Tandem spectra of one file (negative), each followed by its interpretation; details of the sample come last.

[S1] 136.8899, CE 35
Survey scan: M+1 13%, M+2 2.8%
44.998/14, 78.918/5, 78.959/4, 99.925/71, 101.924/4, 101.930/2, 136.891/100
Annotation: Reads as inorganic or metal-containing ion. Estimated probability 0.80. Retention 1.1 min.

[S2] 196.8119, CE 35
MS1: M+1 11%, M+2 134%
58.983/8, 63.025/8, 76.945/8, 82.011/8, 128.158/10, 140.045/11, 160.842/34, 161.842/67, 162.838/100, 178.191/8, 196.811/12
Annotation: Reads as inorganic or metal-containing ion. Estimated probability 0.80. Retention 1.1 min.

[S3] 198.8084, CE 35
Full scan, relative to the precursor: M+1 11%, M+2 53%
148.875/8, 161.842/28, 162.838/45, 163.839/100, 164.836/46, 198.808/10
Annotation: Reads as inorganic or metal-containing ion. Estimated probability 0.80. Retention 1.1 min.

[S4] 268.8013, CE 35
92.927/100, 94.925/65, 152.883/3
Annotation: Reads as inorganic or metal-containing ion. Estimated probability 0.80. Retention 1.1 min.

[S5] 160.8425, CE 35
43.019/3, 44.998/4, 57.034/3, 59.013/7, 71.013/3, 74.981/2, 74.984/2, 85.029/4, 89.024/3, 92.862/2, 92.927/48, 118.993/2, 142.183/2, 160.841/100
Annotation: No confident formula. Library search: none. Retention 1.1 min.

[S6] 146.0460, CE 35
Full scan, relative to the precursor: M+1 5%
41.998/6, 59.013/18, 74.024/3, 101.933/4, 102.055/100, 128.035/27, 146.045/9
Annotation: [M-H]- of C5H9NO4; probably glutamic acid, NC(CCC(=O)O)C(=O)O or a near isomer. Class: Carboxylic acids and derivatives. Estimated probability 0.83. Retention 1.1 min.
Candidates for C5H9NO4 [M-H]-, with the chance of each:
- glutamic acid, NC(CCC(=O)O)C(=O)O 47%
- not listed 53%
Peak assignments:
- 41.998 = CNO-
- 59.013 = C2H3O2-
- 102.055 = C4H8NO2-
- 128.035 = C5H6NO3-
- 146.045 = C5H8NO4- (precursor)

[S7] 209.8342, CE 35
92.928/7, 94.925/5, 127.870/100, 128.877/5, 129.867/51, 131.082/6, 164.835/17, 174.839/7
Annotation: Reads as inorganic or metal-containing ion. Estimated probability 0.80. Retention 1.1 min.

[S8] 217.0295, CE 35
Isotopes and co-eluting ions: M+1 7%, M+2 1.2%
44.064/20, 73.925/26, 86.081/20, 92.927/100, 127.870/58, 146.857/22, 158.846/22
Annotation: Reads as inorganic or metal-containing ion. Estimated probability 0.80. Retention 1.1 min.

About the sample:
Organism or sample type: Homo sapiens
Mass spectrometer: Thermo Orbitrap Fusion Lumos Tribrid
Preparation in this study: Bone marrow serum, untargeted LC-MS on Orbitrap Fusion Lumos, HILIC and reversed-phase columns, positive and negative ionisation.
Method: reversed-phase negative
Material: bone marrow serum
Clinical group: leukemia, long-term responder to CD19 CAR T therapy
Time: day 28 after CAR T infusion
Treatment: CD19 CAR T cell therapy
Study: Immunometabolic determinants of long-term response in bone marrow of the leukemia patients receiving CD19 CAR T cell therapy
